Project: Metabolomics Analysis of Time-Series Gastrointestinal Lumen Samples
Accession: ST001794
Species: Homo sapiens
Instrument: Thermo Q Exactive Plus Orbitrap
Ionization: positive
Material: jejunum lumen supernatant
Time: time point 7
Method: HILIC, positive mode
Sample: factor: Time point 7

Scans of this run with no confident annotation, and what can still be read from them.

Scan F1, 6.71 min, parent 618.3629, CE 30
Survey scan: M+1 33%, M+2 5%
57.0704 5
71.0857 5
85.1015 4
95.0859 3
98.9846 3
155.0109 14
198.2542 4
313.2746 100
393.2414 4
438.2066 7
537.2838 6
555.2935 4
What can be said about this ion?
Best ion formula, uncertain: C27H57NO12P+. This ion alone may not settle the call. (p = 0.61).
Assigned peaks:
57.0704 C4H9+
71.0857 C5H11+
155.0109 C3H8O5P+
313.2746 C19H37O3+
393.2414 C19H38O6P+
537.2838 C25H46O10P+

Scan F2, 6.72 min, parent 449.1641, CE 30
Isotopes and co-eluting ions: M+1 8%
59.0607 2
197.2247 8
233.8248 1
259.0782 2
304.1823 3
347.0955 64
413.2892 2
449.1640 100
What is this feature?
Best ion formula, uncertain: C17H30NaO12+. (p = 0.65).
Assigned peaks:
347.0955 C12H20NaO10+
449.1640 C17H30NaO12+ precursor
Chance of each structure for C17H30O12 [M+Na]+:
CC(C)(C)C(=O)OC1OC(COC2OC(CO)C(O)C(O)C2O)C(O)C(O)C1O (0.09)
CC(C)(C)C(=O)OC1OC(CO)C(O)C(OC2OC(CO)C(O)C(O)C2O)C1O (0.03)
other (0.88)

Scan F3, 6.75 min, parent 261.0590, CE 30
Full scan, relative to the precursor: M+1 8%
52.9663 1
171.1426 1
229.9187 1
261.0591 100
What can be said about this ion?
Best ion formula, uncertain: C8H14NaO8+. This ion alone may not settle the call.

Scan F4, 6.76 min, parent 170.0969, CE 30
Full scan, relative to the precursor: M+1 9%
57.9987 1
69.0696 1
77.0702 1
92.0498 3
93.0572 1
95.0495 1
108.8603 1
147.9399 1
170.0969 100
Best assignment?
Best ion formula, uncertain: C12H12N+.

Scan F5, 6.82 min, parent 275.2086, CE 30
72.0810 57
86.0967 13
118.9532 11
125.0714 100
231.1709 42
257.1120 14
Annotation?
Formula candidates: C12H27N4O3+, score 0.63. Top candidate: [M+H]+ of C12H26N4O3. If C12H27N4O3+: fragments: 231.1709 C11H23N2O3+, 125.0714 C6H9N2O+, 86.0967 C5H12N+, 72.0810 C4H10N+.

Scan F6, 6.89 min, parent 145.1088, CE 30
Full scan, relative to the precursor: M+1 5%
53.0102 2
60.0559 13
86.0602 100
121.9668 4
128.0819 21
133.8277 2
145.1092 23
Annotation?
Likely 4-guanidinobutanamide, NC(=O)CCCN=C(N)N (C5H12N4O, [M+H]+). (p = 0.82).
Assigned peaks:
86.0602 C4H8NO+ (*CCCC(N)=O)
128.0819 C5H10N3O+
145.1092 C5H13N4O+ precursor
Chance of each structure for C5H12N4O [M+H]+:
4-guanidinobutanamide, NC(=O)CCCN=C(N)N (0.82)
other (0.18)

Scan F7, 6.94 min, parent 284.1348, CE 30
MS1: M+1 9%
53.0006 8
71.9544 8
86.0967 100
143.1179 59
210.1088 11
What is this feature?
Small ions: 143.1179 C7H15N2O+, 86.0967 C5H12N+.

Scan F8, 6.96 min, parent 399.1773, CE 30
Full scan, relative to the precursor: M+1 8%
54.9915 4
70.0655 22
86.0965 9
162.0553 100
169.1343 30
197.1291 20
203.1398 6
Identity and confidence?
Formula candidates: C18H27N2O8+, score 0.86. If C18H27N2O8+: fragment formulas: 203.1398 C9H19N2O3+, 197.1291 C10H17N2O2+, 169.1343 C9H17N2O+, 162.0553 C9H8NO2+, 86.0965 C5H12N+, 70.0655 C4H8N+.

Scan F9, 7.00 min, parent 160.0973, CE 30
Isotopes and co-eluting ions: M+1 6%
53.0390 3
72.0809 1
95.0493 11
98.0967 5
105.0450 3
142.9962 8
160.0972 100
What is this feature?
C7H14NO3+; most likely C7H13NO3 as [M+H]+. No structure assigned. (p = 0.87).
Assigned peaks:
53.0390 C4H5+
72.0809 C4H10N+
95.0493 C6H7O+
98.0967 C6H12N+
160.0972 C7H14NO3+ precursor
Chance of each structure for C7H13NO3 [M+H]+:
Betonicine, C[N+]1(C)CC(O)CC1C(=O)[O-] (0.18)
3-hydroxy-1,1-dimethylpyrrolidin-1-ium-2-carboxylate, C[N+]1(C)CCC(O)C1C(=O)[O-] (0.03)
other (0.79)

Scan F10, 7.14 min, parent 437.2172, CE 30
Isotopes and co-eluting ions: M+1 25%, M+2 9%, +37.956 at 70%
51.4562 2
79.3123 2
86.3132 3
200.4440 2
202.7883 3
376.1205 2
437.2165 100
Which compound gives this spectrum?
Ion formula C19H34KN4O5+; adduct and structure open. This ion alone may not settle the call.

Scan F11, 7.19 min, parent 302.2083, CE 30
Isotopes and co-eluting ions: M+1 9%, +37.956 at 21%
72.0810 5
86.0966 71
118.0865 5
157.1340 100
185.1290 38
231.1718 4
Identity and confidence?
Tentatively Ala-Ile-Val, CCC(C)C(NC(=O)C(C)N)C(=O)NC(C(=O)O)C(C)C or a related isomer (C14H27N3O4, [M+H]+). (p = 0.59).
Assigned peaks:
72.0810 C4H10N+
86.0966 C5H12N+
118.0865 C5H12NO2+
157.1340 C8H17N2O+
185.1290 C9H17N2O2+
Chance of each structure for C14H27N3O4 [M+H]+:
Ala-Ile-Val, CCC(C)C(NC(=O)C(C)N)C(=O)NC(C(=O)O)C(C)C (0.59)
Ala-Leu-Val, CC(C)CC(NC(=O)C(C)N)C(=O)NC(C(=O)O)C(C)C (0.06)
other (0.35)

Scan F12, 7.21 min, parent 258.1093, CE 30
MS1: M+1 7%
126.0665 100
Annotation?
Best ion formula, uncertain: C10H16N3O5+. A better scan would help confirm this. (p = 0.90).
Assigned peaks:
126.0665 C5H8N3O+
Chance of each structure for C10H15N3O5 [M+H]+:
5-Methylcytidine, Cc1cn(C2OC(CO)C(O)C2O)c(=O)nc1N (0.33)
other (0.67)

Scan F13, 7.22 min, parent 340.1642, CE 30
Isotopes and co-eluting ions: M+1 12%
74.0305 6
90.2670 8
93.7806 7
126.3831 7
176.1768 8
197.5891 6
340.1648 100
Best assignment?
Ion formula C14H27KN3O4+; adduct and structure open. This ion alone may not settle the call.

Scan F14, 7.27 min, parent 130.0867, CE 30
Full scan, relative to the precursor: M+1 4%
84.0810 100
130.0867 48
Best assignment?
C6H12NO2+; most likely C6H11NO2 as [M+H]+. No structure assigned. (p = 0.83).
Assigned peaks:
84.0810 C5H10N+
130.0867 C6H12NO2+ precursor
Chance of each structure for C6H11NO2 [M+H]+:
Pipecolic acid, O=C(O)C1CCCCN1 (0.10)
cycloleucine, NC1(C(=O)O)CCCC1 (0.03)
other (0.87)

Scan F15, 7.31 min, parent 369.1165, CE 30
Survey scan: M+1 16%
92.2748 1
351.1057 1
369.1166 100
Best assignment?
Best ion formula, uncertain: C15H22NaO9+. A better scan would help confirm this. (p = 0.79).
Assigned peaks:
351.1057 C15H20NaO8+
369.1166 C15H22NaO9+ precursor

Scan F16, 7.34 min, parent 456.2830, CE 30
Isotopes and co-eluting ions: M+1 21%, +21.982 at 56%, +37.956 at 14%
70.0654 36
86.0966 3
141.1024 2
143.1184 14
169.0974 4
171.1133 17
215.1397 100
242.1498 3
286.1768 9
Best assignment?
Tentatively CC(N)C(=O)NC(C)C(=O)N1CCCC1C(=O)NC(C(=O)NC(C(=O)O)C(C)C)C(C)C or a related isomer (C21H37N5O6, [M+H]+). Class: Polypeptides. (p = 0.51).
Assigned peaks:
70.0654 C4H8N+
143.1184 C7H15N2O+
171.1133 C8H15N2O2+
215.1397 C10H19N2O3+
286.1768 C13H24N3O4+

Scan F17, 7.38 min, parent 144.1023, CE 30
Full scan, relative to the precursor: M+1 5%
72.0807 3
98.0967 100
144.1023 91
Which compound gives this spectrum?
Ion formula C7H14NO2+; adduct and structure open. A better scan would help confirm this. (p = 0.97).
Assigned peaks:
98.0967 C6H12N+
144.1023 C7H14NO2+ precursor

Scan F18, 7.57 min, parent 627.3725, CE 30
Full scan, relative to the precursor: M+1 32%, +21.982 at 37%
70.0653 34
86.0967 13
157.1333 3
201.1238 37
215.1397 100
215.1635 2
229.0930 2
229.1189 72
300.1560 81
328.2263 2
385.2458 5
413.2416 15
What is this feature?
Small ions: 86.0967 C5H12N+, 70.0653 C4H8N+.

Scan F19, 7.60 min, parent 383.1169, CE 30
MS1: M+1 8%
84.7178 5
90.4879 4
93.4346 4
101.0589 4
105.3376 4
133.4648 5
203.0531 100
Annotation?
Best ion formula, uncertain: C12H24NaO12+. A better scan would help confirm this. (p = 0.77).
Assigned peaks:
203.0531 C6H12NaO6+

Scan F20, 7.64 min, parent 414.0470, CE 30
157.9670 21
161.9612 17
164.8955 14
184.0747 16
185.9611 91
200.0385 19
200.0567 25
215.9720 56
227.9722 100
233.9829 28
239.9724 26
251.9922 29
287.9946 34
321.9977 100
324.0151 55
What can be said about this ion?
Reads as inorganic or metal-containing ion. (p = 0.80)

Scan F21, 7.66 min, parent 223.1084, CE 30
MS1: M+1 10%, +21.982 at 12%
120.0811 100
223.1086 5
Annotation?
[M+H]+ of C11H14N2O3; probably Glycyl-phenylalanine, NCC(=O)NC(Cc1ccccc1)C(=O)O or a near isomer. Class: Carboxylic acids and derivatives. A better scan would help confirm this. (p = 0.87).
Assigned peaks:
120.0811 C8H10N+
223.1086 C11H15N2O3+ precursor
Chance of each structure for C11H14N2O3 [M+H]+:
Glycyl-phenylalanine, NCC(=O)NC(Cc1ccccc1)C(=O)O (0.87)
other (0.13)

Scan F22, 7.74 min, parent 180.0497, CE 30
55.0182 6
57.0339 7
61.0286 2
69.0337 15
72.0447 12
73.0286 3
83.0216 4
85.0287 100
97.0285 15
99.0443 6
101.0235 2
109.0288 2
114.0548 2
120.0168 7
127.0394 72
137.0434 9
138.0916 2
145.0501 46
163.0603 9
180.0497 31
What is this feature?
Small ions: 127.0394 C6H7O3+, 72.0447 C3H6NO+, 69.0337 C4H5O+, 55.0182 C3H3O+. The spectrum may be mixed.
